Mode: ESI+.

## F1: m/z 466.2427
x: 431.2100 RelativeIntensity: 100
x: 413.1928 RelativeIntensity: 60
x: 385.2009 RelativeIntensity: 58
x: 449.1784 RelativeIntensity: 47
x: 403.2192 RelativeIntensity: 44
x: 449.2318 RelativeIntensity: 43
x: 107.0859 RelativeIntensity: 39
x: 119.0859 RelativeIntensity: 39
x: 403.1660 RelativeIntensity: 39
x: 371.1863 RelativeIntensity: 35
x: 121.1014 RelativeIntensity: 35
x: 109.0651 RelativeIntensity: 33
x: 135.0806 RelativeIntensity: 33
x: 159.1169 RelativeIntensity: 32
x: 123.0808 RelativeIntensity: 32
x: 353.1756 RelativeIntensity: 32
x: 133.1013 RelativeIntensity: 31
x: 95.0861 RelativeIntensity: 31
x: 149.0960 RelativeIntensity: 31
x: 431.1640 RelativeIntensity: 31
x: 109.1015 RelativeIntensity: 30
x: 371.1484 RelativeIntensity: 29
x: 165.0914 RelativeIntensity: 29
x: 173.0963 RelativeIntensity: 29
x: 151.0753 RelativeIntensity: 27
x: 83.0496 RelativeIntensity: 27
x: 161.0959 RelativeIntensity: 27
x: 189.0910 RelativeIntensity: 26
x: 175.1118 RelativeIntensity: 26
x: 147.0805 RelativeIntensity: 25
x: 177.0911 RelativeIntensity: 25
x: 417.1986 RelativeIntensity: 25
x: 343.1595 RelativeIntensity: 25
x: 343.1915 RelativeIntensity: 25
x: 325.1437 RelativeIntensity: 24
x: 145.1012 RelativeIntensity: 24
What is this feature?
The ion is C24H36NO8+. A better scan would help confirm this. Retention 7.6 min.
Fragment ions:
- m/z 403.2192 C19H33NO8+•
- m/z 385.2009 C23H29O5+
- m/z 371.1863 C22H27O5+
- m/z 371.1484 C21H23O6+
- m/z 353.1756 C22H25O4+
- m/z 343.1915 C21H27O4+
- m/z 189.0910 C12H13O2+
- m/z 177.0911 C11H13O2+
- m/z 175.1118 C12H15O+
- m/z 165.0914 C10H13O2+
- m/z 151.0753 C9H11O2+
- m/z 147.0805 C10H11O+
- m/z 119.0859 C9H11+
- m/z 109.1015 C8H13+
- m/z 109.0651 C7H9O+
- m/z 107.0859 C8H11+
- m/z 95.0861 C7H11+
- m/z 83.0496 C5H7O+

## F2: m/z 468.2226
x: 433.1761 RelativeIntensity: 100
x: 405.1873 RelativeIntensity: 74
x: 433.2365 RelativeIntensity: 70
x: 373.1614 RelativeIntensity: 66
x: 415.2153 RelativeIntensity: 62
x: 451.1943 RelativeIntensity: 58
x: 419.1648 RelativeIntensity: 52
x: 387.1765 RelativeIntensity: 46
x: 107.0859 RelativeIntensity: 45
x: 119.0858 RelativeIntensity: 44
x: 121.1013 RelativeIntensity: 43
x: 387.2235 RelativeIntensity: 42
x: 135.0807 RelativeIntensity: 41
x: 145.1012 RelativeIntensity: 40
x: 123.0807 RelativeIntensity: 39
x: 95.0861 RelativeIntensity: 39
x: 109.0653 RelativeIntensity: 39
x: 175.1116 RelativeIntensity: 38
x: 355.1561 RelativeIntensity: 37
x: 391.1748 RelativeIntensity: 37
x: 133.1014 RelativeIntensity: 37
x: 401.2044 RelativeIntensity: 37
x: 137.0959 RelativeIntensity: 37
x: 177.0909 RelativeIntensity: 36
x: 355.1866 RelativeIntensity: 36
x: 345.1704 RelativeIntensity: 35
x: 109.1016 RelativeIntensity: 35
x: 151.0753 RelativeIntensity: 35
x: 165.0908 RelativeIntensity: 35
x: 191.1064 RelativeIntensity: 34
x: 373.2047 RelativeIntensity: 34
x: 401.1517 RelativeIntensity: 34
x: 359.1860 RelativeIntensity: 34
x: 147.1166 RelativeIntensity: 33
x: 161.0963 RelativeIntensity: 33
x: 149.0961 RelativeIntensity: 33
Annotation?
The ion is C23H34NO9+. Retention 7.7 min.
Fragment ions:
- m/z 401.2044 C19H31NO8+•
- m/z 391.1748 C21H27O7+
- m/z 359.1860 C21H27O5+
- m/z 345.1704 C20H25O5+
- m/z 191.1064 C12H15O2+
- m/z 177.0909 C11H13O2+
- m/z 175.1116 C12H15O+
- m/z 165.0908 C10H13O2+
- m/z 151.0753 C9H11O2+
- m/z 147.1166 C11H15+
- m/z 137.0959 C9H13O+
- m/z 119.0858 C9H11+
- m/z 109.1016 C8H13+
- m/z 109.0653 C7H9O+
- m/z 107.0859 C8H11+
- m/z 95.0861 C7H11+

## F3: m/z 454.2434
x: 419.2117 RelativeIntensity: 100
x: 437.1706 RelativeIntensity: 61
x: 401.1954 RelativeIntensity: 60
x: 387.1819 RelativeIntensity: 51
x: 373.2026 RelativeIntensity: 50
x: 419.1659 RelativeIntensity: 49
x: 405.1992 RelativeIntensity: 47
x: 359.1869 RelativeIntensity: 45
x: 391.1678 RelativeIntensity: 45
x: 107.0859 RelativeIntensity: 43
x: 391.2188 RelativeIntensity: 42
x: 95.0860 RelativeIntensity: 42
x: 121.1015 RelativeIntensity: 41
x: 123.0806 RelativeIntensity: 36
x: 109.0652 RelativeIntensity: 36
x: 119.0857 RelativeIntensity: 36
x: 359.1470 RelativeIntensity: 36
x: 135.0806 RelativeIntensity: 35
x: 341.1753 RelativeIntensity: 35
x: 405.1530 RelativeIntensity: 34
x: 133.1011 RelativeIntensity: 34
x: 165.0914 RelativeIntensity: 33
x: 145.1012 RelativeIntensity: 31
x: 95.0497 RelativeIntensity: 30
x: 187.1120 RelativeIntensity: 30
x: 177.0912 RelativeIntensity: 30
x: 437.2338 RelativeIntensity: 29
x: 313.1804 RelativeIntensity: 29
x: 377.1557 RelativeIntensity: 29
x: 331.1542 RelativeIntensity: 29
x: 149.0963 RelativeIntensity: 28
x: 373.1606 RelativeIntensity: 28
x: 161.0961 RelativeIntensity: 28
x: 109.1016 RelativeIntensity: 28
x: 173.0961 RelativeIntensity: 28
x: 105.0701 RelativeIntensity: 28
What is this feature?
Ion C23H36NO8+, likely [M+NH4]+ of C23H32O8; structure open. Retention 7.8 min.
Fragment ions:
- m/z 401.1954 C23H29O6+
- m/z 341.1753 C21H25O4+
- m/z 313.1804 C20H25O3+
- m/z 187.1120 C13H15O+
- m/z 177.0912 C11H13O2+
- m/z 165.0914 C10H13O2+
- m/z 119.0857 C9H11+
- m/z 109.1016 C8H13+
- m/z 109.0652 C7H9O+
- m/z 107.0859 C8H11+
- m/z 105.0701 C8H9+
- m/z 95.0860 C7H11+
- m/z 95.0497 C6H7O+

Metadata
Source given for the study: environmental samples
MS platform: Q Exactive
Study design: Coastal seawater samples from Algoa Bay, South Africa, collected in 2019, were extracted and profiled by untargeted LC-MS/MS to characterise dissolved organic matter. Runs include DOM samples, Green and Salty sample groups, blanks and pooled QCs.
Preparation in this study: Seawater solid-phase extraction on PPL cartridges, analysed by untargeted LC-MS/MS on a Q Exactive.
Sample metadata: extract: PPL solid-phase extraction; material: coastal sea water DOM
Title: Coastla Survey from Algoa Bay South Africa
